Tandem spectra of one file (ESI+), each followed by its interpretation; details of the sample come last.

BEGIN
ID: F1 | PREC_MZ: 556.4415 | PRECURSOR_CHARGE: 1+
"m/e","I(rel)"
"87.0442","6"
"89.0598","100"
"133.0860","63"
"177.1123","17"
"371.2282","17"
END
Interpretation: Likely Octaethylene glycol monododecyl ether, CCCCCCCCCCCCOCCOCCOCCOCCOCCOCCOCCOCCO or a close isomer (C28H58O9, [M+NH4]+). Confidence 0.74. Elutes at 418 s.
Ranked candidates for C28H58O9 [M+NH4]+: 74% Octaethylene glycol monododecyl ether, CCCCCCCCCCCCOCCOCCOCCOCCOCCOCCOCCOCCO | 26% not listed
Peaks: 371.2282 = C16H35O9+ loss of C12H27N | 177.1123 = C8H17O4+ | 133.0860 = C6H13O3+ | 89.0598 = C4H9O2+ | 87.0442 = C4H7O2+

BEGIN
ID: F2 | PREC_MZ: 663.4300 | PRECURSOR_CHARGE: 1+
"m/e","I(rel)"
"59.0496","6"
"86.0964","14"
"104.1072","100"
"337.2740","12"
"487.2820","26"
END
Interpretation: Tentative composition C31H65N2NaO9P+. This ion alone may not settle the call. Confidence 0.51. Elutes at 416 s.
Peaks: 487.2820 = C23H45NaO7P+ loss of C8H20N2O2 | 104.1072 = C5H14NO+ | 86.0964 = C5H12N+ | 59.0496 = C3H7O+

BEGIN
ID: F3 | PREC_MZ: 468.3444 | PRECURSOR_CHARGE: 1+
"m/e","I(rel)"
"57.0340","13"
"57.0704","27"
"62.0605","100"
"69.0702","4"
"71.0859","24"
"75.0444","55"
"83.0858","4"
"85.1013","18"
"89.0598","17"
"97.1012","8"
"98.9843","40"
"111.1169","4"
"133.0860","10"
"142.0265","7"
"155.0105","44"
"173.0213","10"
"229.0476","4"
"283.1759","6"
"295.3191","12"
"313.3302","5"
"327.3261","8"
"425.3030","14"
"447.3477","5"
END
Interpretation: Likely the lipid LPE O-18:0 (C23H50NO6P, [M+H]+). Confidence 0.71. Elutes at 418 s.
Peaks: 425.3030 = C21H46O6P+ loss of C2H5N | 327.3261 = C21H43O2+ loss of C2H8NO4P | 173.0213 = C3H10O6P+ | 155.0105 = C3H8O5P+ | 142.0265 = C2H9NO4P+ | 111.1169 = C8H15+ | 98.9843 = H4O4P+ | 97.1012 = C7H13+ | 85.1013 = C6H13+ | 83.0858 = C6H11+ | 75.0444 = C3H7O2+ | 71.0859 = C5H11+ | 69.0702 = C5H9+ | 62.0605 = C2H8NO+ | 57.0704 = C4H9+ | 57.0340 = C3H5O+

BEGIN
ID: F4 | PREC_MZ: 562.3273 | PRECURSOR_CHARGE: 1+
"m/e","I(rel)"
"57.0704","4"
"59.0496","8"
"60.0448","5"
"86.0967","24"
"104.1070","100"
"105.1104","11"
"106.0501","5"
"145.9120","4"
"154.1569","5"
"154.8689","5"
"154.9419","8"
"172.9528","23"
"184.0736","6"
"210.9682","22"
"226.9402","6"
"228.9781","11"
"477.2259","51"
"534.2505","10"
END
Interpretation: Likely the lipid LPC 18:0 (C26H54NO7P, [M+K]+). Confidence 0.72. Elutes at 415 s.
Peaks: 106.0501 = C3H8NO3+ | 104.1070 = C5H14NO+ | 86.0967 = C5H12N+ | 60.0448 = C2H6NO+ | 59.0496 = C3H7O+ | 57.0704 = C4H9+

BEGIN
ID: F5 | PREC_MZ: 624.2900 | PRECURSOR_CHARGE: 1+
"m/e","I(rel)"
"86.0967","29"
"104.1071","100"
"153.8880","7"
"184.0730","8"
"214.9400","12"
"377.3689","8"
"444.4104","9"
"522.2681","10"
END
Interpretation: Small ions: 104.1071 C5H14NO+, 86.0967 C5H12N+. Elutes at 416 s.

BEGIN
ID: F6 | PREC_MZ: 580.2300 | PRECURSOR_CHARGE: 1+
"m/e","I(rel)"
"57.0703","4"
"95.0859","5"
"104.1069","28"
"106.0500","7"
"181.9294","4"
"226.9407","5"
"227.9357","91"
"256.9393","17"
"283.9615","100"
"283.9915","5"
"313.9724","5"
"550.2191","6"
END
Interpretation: Small ions: 106.0500 C3H8NO3+, 104.1069 C5H14NO+. Elutes at 415 s.

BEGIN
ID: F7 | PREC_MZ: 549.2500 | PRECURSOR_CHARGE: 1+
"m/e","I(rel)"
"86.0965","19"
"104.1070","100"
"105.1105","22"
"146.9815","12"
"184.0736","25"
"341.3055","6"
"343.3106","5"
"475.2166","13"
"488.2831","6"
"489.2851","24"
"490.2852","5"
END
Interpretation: Small ions: 104.1070 C5H14NO+, 86.0965 C5H12N+. Elutes at 411 s.

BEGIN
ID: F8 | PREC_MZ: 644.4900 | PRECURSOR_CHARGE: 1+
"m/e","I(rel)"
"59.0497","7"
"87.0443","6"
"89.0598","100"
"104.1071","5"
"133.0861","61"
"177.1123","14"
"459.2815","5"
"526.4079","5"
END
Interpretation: Ion C32H70NO11+, likely [M+NH4]+ of C32H66O11; structure open. Class: Organooxygen compounds. Confidence 0.88. Elutes at 416 s.
Ranked candidates for C32H66O11 [M+NH4]+: 37% CCCCCCCCCCCCOCCOCCOCCOCCOCCOCCOCCOCCOCCOCCO | 6% CC(C)CC(C)CC(CC(C)C)OCCOCCOCCOCCOCCOCCOCCOCCOCCOCCO | 4% CCCCCCCCCCC(C)OCCOCCOCCOCCOCCOCCOCCOCCOCCOCCO (in silico) | 53% not listed
Peaks: 459.2815 = C20H43O11+ loss of C12H27N | 177.1123 = C8H17O4+ | 133.0861 = C6H13O3+ | 89.0598 = C4H9O2+ | 87.0443 = C4H7O2+ | 59.0497 = C3H7O+

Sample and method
Sample origin: Mus musculus
MS platform: Q Exactive
Extract: methanol-water (1:1)
Method: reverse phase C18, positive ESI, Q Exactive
Study: ABX 3D Mouse Plates 1-16
Repository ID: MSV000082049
